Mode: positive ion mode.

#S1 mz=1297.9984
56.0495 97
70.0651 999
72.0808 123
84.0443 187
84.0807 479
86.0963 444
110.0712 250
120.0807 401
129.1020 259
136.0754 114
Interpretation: By mass alone: 136.0754 C8H10NO+, 129.1020 C6H13N2O+, 120.0807 C8H10N+, 110.0712 C5H8N3+, 86.0963 C5H12N+, 84.0807 C5H10N+, 84.0443 C4H6NO+, 72.0808 C4H10N+, 70.0651 C4H8N+, 56.0495 C3H6N+. Often a marker: 120.0807 (phenylalanine immonium), 110.0712 (histidine immonium), 86.0963 (leucine or isoleucine immonium); isomers are possible. It comes off at 302 s.

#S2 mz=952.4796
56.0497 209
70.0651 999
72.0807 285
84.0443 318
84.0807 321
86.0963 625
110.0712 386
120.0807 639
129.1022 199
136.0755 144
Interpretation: By mass alone: 136.0755 C8H10NO+, 129.1022 C6H13N2O+, 120.0807 C8H10N+, 110.0712 C5H8N3+, 86.0963 C5H12N+, 84.0807 C5H10N+, 84.0443 C4H6NO+, 72.0807 C4H10N+, 70.0651 C4H8N+, 56.0497 C3H6N+. Often a marker: 120.0807 (phenylalanine immonium), 110.0712 (histidine immonium), 86.0963 (leucine or isoleucine immonium); isomers are possible. It comes off at 302 s.

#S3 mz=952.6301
56.0497 221 C3H6N+
70.0651 999 C4H8N+
72.0807 275 C4H10N+
84.0443 302 C4H6NO+
84.0807 362 C5H10N+
86.0963 599 C5H12N+
110.0712 395 C5H8N3+
120.0807 646 C8H10N+
129.1022 200 C6H13N2O+
136.0759 155 C8H10NO+
Interpretation: Tentative composition C48H86N7O12+. This ion alone may not settle the call. It comes off at 302 s.

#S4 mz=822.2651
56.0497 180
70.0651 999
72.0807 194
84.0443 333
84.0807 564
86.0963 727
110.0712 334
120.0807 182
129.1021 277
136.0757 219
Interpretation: By mass alone: 136.0757 C8H10NO+, 129.1021 C6H13N2O+, 120.0807 C8H10N+, 110.0712 C5H8N3+, 86.0963 C5H12N+, 84.0807 C5H10N+, 84.0443 C4H6NO+, 72.0807 C4H10N+, 70.0651 C4H8N+, 56.0497 C3H6N+. Often a marker: 136.0757 (tyrosine immonium), 120.0807 (phenylalanine immonium), 110.0712 (histidine immonium); isomers are possible. It comes off at 302 s.

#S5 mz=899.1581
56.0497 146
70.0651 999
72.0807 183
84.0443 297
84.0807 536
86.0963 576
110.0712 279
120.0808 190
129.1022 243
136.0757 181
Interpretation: By mass alone: 136.0757 C8H10NO+, 129.1022 C6H13N2O+, 120.0808 C8H10N+, 110.0712 C5H8N3+, 86.0963 C5H12N+, 84.0807 C5H10N+, 84.0443 C4H6NO+, 72.0807 C4H10N+, 70.0651 C4H8N+, 56.0497 C3H6N+. Often a marker: 136.0757 (tyrosine immonium), 120.0808 (phenylalanine immonium), 110.0712 (histidine immonium); isomers are possible. It comes off at 303 s.

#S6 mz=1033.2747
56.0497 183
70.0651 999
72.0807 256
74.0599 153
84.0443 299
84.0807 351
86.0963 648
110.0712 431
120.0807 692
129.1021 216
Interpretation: By mass alone: 129.1021 C6H13N2O+, 120.0807 C8H10N+, 110.0712 C5H8N3+, 86.0963 C5H12N+, 84.0807 C5H10N+, 84.0443 C4H6NO+, 74.0599 C3H8NO+, 72.0807 C4H10N+, 70.0651 C4H8N+, 56.0497 C3H6N+. Often a marker: 120.0807 (phenylalanine immonium), 110.0712 (histidine immonium), 86.0963 (leucine or isoleucine immonium); isomers are possible. It comes off at 303 s.

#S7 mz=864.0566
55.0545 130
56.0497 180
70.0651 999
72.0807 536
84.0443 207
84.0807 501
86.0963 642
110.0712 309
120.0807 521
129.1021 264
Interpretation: By mass alone: 129.1021 C6H13N2O+, 120.0807 C8H10N+, 110.0712 C5H8N3+, 86.0963 C5H12N+, 84.0807 C5H10N+, 84.0443 C4H6NO+, 72.0807 C4H10N+, 70.0651 C4H8N+, 56.0497 C3H6N+, 55.0545 C4H7+. Often a marker: 120.0807 (phenylalanine immonium), 110.0712 (histidine immonium), 86.0963 (leucine or isoleucine immonium); isomers are possible. It comes off at 303 s.

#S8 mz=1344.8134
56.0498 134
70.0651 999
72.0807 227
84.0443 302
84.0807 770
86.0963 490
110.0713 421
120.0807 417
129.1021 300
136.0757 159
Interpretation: By mass alone: 136.0757 C8H10NO+, 129.1021 C6H13N2O+, 120.0807 C8H10N+, 110.0713 C5H8N3+, 86.0963 C5H12N+, 84.0807 C5H10N+, 84.0443 C4H6NO+, 72.0807 C4H10N+, 70.0651 C4H8N+, 56.0498 C3H6N+. Often a marker: 136.0757 (tyrosine immonium), 120.0807 (phenylalanine immonium), 110.0713 (histidine immonium); isomers are possible. It comes off at 303 s.

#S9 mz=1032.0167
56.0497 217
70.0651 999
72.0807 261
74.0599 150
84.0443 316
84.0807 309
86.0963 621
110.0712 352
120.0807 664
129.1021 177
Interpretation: By mass alone: 129.1021 C6H13N2O+, 120.0807 C8H10N+, 110.0712 C5H8N3+, 86.0963 C5H12N+, 84.0807 C5H10N+, 84.0443 C4H6NO+, 74.0599 C3H8NO+, 72.0807 C4H10N+, 70.0651 C4H8N+, 56.0497 C3H6N+. Often a marker: 120.0807 (phenylalanine immonium), 110.0712 (histidine immonium), 86.0963 (leucine or isoleucine immonium); isomers are possible. It comes off at 303 s.

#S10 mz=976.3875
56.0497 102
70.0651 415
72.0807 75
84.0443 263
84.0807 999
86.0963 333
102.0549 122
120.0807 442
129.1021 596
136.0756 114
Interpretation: By mass alone: 136.0756 C8H10NO+, 129.1021 C6H13N2O+, 120.0807 C8H10N+, 102.0549 C4H8NO2+, 86.0963 C5H12N+, 84.0807 C5H10N+, 84.0443 C4H6NO+, 72.0807 C4H10N+, 70.0651 C4H8N+, 56.0497 C3H6N+. Often a marker: 120.0807 (phenylalanine immonium), 86.0963 (leucine or isoleucine immonium), 84.0807 (lysine or pipecolate immonium); isomers are possible. It comes off at 304 s.

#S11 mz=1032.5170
56.0497 212 C3H6N+
70.0651 999 C4H8N+
72.0807 250 C4H10N+
84.0443 292 C4H6NO+
84.0807 304 C5H10N+
86.0963 626 C5H12N+
110.0712 435
120.0807 619 C8H10N+
129.1021 192
153.1022 143
Interpretation: Tentative composition C52H83NNaO14S2+. This ion alone may not settle the call. It comes off at 304 s.

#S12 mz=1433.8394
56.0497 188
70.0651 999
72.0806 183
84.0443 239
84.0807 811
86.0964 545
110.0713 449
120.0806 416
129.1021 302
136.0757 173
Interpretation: By mass alone: 136.0757 C8H10NO+, 129.1021 C6H13N2O+, 120.0806 C8H10N+, 110.0713 C5H8N3+, 86.0964 C5H12N+, 84.0807 C5H10N+, 84.0443 C4H6NO+, 72.0806 C4H10N+, 70.0651 C4H8N+, 56.0497 C3H6N+. Often a marker: 136.0757 (tyrosine immonium), 120.0806 (phenylalanine immonium), 110.0713 (histidine immonium); isomers are possible. It comes off at 304 s.

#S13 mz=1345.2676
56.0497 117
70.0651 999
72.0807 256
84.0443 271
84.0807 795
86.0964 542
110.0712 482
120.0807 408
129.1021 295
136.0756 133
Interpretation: By mass alone: 136.0756 C8H10NO+, 129.1021 C6H13N2O+, 120.0807 C8H10N+, 110.0712 C5H8N3+, 86.0964 C5H12N+, 84.0807 C5H10N+, 84.0443 C4H6NO+, 72.0807 C4H10N+, 70.0651 C4H8N+, 56.0497 C3H6N+. Often a marker: 120.0807 (phenylalanine immonium), 110.0712 (histidine immonium), 86.0964 (leucine or isoleucine immonium); isomers are possible. It comes off at 304 s.

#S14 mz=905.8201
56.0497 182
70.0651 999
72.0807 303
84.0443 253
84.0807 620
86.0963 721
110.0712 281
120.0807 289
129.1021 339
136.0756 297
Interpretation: By mass alone: 136.0756 C8H10NO+, 129.1021 C6H13N2O+, 120.0807 C8H10N+, 110.0712 C5H8N3+, 86.0963 C5H12N+, 84.0807 C5H10N+, 84.0443 C4H6NO+, 72.0807 C4H10N+, 70.0651 C4H8N+, 56.0497 C3H6N+. Often a marker: 136.0756 (tyrosine immonium), 120.0807 (phenylalanine immonium), 110.0712 (histidine immonium); isomers are possible. It comes off at 304 s.

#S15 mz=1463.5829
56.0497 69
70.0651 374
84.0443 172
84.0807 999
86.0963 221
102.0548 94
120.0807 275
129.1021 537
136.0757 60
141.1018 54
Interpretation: By mass alone: 141.1018 C7H13N2O+, 136.0757 C8H10NO+, 129.1021 C6H13N2O+, 120.0807 C8H10N+, 102.0548 C4H8NO2+, 86.0963 C5H12N+, 84.0807 C5H10N+, 84.0443 C4H6NO+, 70.0651 C4H8N+, 56.0497 C3H6N+. Often a marker: 120.0807 (phenylalanine immonium), 86.0963 (leucine or isoleucine immonium), 84.0807 (lysine or pipecolate immonium); isomers are possible. It comes off at 305 s.

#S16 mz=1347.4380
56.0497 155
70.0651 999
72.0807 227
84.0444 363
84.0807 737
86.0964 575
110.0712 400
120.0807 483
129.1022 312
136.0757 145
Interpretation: By mass alone: 136.0757 C8H10NO+, 129.1022 C6H13N2O+, 120.0807 C8H10N+, 110.0712 C5H8N3+, 86.0964 C5H12N+, 84.0807 C5H10N+, 84.0444 C4H6NO+, 72.0807 C4H10N+, 70.0651 C4H8N+, 56.0497 C3H6N+. Often a marker: 120.0807 (phenylalanine immonium), 110.0712 (histidine immonium), 86.0964 (leucine or isoleucine immonium); isomers are possible. It comes off at 305 s.

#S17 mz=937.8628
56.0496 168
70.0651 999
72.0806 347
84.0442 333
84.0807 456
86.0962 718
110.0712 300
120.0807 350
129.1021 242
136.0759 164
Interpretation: By mass alone: 136.0759 C8H10NO+, 129.1021 C6H13N2O+, 120.0807 C8H10N+, 110.0712 C5H8N3+, 86.0962 C5H12N+, 84.0807 C5H10N+, 84.0442 C4H6NO+, 72.0806 C4H10N+, 70.0651 C4H8N+, 56.0496 C3H6N+. Often a marker: 136.0759 (tyrosine immonium), 120.0807 (phenylalanine immonium), 110.0712 (histidine immonium); isomers are possible. It comes off at 306 s.

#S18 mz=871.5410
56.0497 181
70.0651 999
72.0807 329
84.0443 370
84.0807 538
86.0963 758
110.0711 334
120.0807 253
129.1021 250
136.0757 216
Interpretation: By mass alone: 136.0757 C8H10NO+, 129.1021 C6H13N2O+, 120.0807 C8H10N+, 110.0711 C5H8N3+, 86.0963 C5H12N+, 84.0807 C5H10N+, 84.0443 C4H6NO+, 72.0807 C4H10N+, 70.0651 C4H8N+, 56.0497 C3H6N+. Often a marker: 136.0757 (tyrosine immonium), 120.0807 (phenylalanine immonium), 110.0711 (histidine immonium); isomers are possible. It comes off at 306 s.

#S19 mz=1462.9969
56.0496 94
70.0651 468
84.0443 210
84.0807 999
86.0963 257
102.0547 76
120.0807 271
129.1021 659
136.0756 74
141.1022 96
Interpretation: By mass alone: 141.1022 C7H13N2O+, 136.0756 C8H10NO+, 129.1021 C6H13N2O+, 120.0807 C8H10N+, 102.0547 C4H8NO2+, 86.0963 C5H12N+, 84.0807 C5H10N+, 84.0443 C4H6NO+, 70.0651 C4H8N+, 56.0496 C3H6N+. Often a marker: 120.0807 (phenylalanine immonium), 86.0963 (leucine or isoleucine immonium), 84.0807 (lysine or pipecolate immonium); isomers are possible. It comes off at 306 s.

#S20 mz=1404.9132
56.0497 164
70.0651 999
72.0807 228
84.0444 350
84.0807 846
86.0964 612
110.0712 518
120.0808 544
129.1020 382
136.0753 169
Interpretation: By mass alone: 136.0753 C8H10NO+, 129.1020 C6H13N2O+, 120.0808 C8H10N+, 110.0712 C5H8N3+, 86.0964 C5H12N+, 84.0807 C5H10N+, 84.0444 C4H6NO+, 72.0807 C4H10N+, 70.0651 C4H8N+, 56.0497 C3H6N+. Often a marker: 136.0753 (tyrosine immonium), 120.0808 (phenylalanine immonium), 110.0712 (histidine immonium); isomers are possible. It comes off at 306 s.

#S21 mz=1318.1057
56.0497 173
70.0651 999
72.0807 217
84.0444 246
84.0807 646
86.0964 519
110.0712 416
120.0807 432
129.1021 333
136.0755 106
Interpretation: By mass alone: 136.0755 C8H10NO+, 129.1021 C6H13N2O+, 120.0807 C8H10N+, 110.0712 C5H8N3+, 86.0964 C5H12N+, 84.0807 C5H10N+, 84.0444 C4H6NO+, 72.0807 C4H10N+, 70.0651 C4H8N+, 56.0497 C3H6N+. Often a marker: 120.0807 (phenylalanine immonium), 110.0712 (histidine immonium), 86.0964 (leucine or isoleucine immonium); isomers are possible. It comes off at 307 s.

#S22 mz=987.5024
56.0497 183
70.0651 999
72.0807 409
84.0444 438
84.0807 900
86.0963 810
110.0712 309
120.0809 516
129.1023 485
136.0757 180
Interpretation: By mass alone: 136.0757 C8H10NO+, 129.1023 C6H13N2O+, 120.0809 C8H10N+, 110.0712 C5H8N3+, 86.0963 C5H12N+, 84.0807 C5H10N+, 84.0444 C4H6NO+, 72.0807 C4H10N+, 70.0651 C4H8N+, 56.0497 C3H6N+. Often a marker: 136.0757 (tyrosine immonium), 120.0809 (phenylalanine immonium), 110.0712 (histidine immonium); isomers are possible. It comes off at 307 s.

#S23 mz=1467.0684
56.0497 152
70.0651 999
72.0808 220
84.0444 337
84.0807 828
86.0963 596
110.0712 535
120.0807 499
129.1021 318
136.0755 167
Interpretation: By mass alone: 136.0755 C8H10NO+, 129.1021 C6H13N2O+, 120.0807 C8H10N+, 110.0712 C5H8N3+, 86.0963 C5H12N+, 84.0807 C5H10N+, 84.0444 C4H6NO+, 72.0808 C4H10N+, 70.0651 C4H8N+, 56.0497 C3H6N+. Often a marker: 136.0755 (tyrosine immonium), 120.0807 (phenylalanine immonium), 110.0712 (histidine immonium); isomers are possible. It comes off at 307 s.

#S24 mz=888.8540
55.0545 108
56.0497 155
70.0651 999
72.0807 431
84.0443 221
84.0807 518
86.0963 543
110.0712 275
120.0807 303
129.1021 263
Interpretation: By mass alone: 129.1021 C6H13N2O+, 120.0807 C8H10N+, 110.0712 C5H8N3+, 86.0963 C5H12N+, 84.0807 C5H10N+, 84.0443 C4H6NO+, 72.0807 C4H10N+, 70.0651 C4H8N+, 56.0497 C3H6N+, 55.0545 C4H7+. Often a marker: 120.0807 (phenylalanine immonium), 110.0712 (histidine immonium), 86.0963 (leucine or isoleucine immonium); isomers are possible. It comes off at 307 s.

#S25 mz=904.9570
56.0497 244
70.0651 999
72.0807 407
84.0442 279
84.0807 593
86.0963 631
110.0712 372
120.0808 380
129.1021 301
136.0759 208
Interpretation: By mass alone: 136.0759 C8H10NO+, 129.1021 C6H13N2O+, 120.0808 C8H10N+, 110.0712 C5H8N3+, 86.0963 C5H12N+, 84.0807 C5H10N+, 84.0442 C4H6NO+, 72.0807 C4H10N+, 70.0651 C4H8N+, 56.0497 C3H6N+. Often a marker: 136.0759 (tyrosine immonium), 120.0808 (phenylalanine immonium), 110.0712 (histidine immonium); isomers are possible. It comes off at 307 s.

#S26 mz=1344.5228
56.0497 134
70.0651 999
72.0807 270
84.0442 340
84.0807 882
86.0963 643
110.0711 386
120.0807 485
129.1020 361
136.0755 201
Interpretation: By mass alone: 136.0755 C8H10NO+, 129.1020 C6H13N2O+, 120.0807 C8H10N+, 110.0711 C5H8N3+, 86.0963 C5H12N+, 84.0807 C5H10N+, 84.0442 C4H6NO+, 72.0807 C4H10N+, 70.0651 C4H8N+, 56.0497 C3H6N+. Often a marker: 136.0755 (tyrosine immonium), 120.0807 (phenylalanine immonium), 110.0711 (histidine immonium); isomers are possible. It comes off at 308 s.

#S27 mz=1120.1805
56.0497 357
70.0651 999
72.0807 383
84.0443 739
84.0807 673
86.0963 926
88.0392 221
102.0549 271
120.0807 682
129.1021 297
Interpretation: By mass alone: 129.1021 C6H13N2O+, 120.0807 C8H10N+, 102.0549 C4H8NO2+, 88.0392 C3H6NO2+, 86.0963 C5H12N+, 84.0807 C5H10N+, 84.0443 C4H6NO+, 72.0807 C4H10N+, 70.0651 C4H8N+, 56.0497 C3H6N+. Often a marker: 120.0807 (phenylalanine immonium), 86.0963 (leucine or isoleucine immonium), 84.0807 (lysine or pipecolate immonium); isomers are possible. It comes off at 308 s.

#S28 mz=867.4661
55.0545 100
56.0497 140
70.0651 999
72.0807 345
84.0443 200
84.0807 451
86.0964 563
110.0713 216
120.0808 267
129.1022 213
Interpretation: By mass alone: 129.1022 C6H13N2O+, 120.0808 C8H10N+, 110.0713 C5H8N3+, 86.0964 C5H12N+, 84.0807 C5H10N+, 84.0443 C4H6NO+, 72.0807 C4H10N+, 70.0651 C4H8N+, 56.0497 C3H6N+, 55.0545 C4H7+. Often a marker: 120.0808 (phenylalanine immonium), 110.0713 (histidine immonium), 86.0964 (leucine or isoleucine immonium); isomers are possible. It comes off at 308 s.

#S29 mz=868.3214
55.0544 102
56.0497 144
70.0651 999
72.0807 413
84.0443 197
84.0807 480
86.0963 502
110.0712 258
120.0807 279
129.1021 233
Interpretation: By mass alone: 129.1021 C6H13N2O+, 120.0807 C8H10N+, 110.0712 C5H8N3+, 86.0963 C5H12N+, 84.0807 C5H10N+, 84.0443 C4H6NO+, 72.0807 C4H10N+, 70.0651 C4H8N+, 56.0497 C3H6N+, 55.0544 C4H7+. Often a marker: 120.0807 (phenylalanine immonium), 110.0712 (histidine immonium), 86.0963 (leucine or isoleucine immonium); isomers are possible. It comes off at 309 s.

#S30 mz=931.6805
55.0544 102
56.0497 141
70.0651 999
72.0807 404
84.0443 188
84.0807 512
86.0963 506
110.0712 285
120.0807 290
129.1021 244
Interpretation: By mass alone: 129.1021 C6H13N2O+, 120.0807 C8H10N+, 110.0712 C5H8N3+, 86.0963 C5H12N+, 84.0807 C5H10N+, 84.0443 C4H6NO+, 72.0807 C4H10N+, 70.0651 C4H8N+, 56.0497 C3H6N+, 55.0544 C4H7+. Often a marker: 120.0807 (phenylalanine immonium), 110.0712 (histidine immonium), 86.0963 (leucine or isoleucine immonium); isomers are possible. It comes off at 309 s.

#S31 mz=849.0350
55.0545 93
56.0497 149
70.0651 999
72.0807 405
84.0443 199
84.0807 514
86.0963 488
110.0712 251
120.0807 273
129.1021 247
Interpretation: By mass alone: 129.1021 C6H13N2O+, 120.0807 C8H10N+, 110.0712 C5H8N3+, 86.0963 C5H12N+, 84.0807 C5H10N+, 84.0443 C4H6NO+, 72.0807 C4H10N+, 70.0651 C4H8N+, 56.0497 C3H6N+, 55.0545 C4H7+. Often a marker: 120.0807 (phenylalanine immonium), 110.0712 (histidine immonium), 86.0963 (leucine or isoleucine immonium); isomers are possible. It comes off at 309 s.

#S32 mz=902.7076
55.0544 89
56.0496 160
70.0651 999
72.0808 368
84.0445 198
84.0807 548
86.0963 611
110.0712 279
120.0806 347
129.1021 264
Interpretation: By mass alone: 129.1021 C6H13N2O+, 120.0806 C8H10N+, 110.0712 C5H8N3+, 86.0963 C5H12N+, 84.0807 C5H10N+, 84.0445 C4H6NO+, 72.0808 C4H10N+, 70.0651 C4H8N+, 56.0496 C3H6N+, 55.0544 C4H7+. Often a marker: 120.0806 (phenylalanine immonium), 110.0712 (histidine immonium), 86.0963 (leucine or isoleucine immonium); isomers are possible. It comes off at 310 s.

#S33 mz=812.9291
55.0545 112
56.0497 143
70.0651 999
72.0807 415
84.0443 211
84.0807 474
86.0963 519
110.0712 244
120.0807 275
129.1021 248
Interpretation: By mass alone: 129.1021 C6H13N2O+, 120.0807 C8H10N+, 110.0712 C5H8N3+, 86.0963 C5H12N+, 84.0807 C5H10N+, 84.0443 C4H6NO+, 72.0807 C4H10N+, 70.0651 C4H8N+, 56.0497 C3H6N+, 55.0545 C4H7+. Often a marker: 120.0807 (phenylalanine immonium), 110.0712 (histidine immonium), 86.0963 (leucine or isoleucine immonium); isomers are possible. It comes off at 310 s.

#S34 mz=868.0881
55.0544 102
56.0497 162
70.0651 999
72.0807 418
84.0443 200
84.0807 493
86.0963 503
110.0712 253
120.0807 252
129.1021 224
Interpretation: By mass alone: 129.1021 C6H13N2O+, 120.0807 C8H10N+, 110.0712 C5H8N3+, 86.0963 C5H12N+, 84.0807 C5H10N+, 84.0443 C4H6NO+, 72.0807 C4H10N+, 70.0651 C4H8N+, 56.0497 C3H6N+, 55.0544 C4H7+. Often a marker: 120.0807 (phenylalanine immonium), 110.0712 (histidine immonium), 86.0963 (leucine or isoleucine immonium); isomers are possible. It comes off at 310 s.

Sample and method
Sample origin: Mus musculus
Instrument: Q Exactive
Material: kidney
Extract: 70% methanol
Genotype: wild type
Project: BAAT knockout mouse metabolome
